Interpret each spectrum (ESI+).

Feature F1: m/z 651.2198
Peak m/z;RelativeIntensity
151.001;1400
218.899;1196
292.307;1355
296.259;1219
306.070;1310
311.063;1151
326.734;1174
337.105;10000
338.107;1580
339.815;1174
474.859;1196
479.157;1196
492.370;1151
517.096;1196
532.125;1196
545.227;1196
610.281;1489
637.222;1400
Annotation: Tentative composition C36H36NaO10+. Much of the strong signal is not assigned to this ion. tR 298 s.

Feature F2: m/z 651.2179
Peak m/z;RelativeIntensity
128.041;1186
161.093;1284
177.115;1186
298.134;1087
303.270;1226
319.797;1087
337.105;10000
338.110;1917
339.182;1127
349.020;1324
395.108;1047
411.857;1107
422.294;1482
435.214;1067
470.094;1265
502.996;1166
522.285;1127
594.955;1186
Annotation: Tentative composition C36H36NaO10+. Another ion of the same compound would help confirm this. tR 302 s.
Fragment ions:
161.093 C9H14NaO+
339.182 C18H27O6+
395.108 C20H20NaO7+

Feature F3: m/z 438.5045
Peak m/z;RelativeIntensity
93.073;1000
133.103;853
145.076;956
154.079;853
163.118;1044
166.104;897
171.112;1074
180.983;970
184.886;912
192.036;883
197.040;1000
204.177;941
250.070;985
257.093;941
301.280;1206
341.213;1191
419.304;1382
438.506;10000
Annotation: Tentative composition C30H64N+. A better scan would help confirm this. tR 526 s.

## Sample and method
Organism: Porites
Acquired on: maXis
Study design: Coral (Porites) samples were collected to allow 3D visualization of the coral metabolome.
Material: coral tissue
Data set: 3D Coral Metabolomics
Accession: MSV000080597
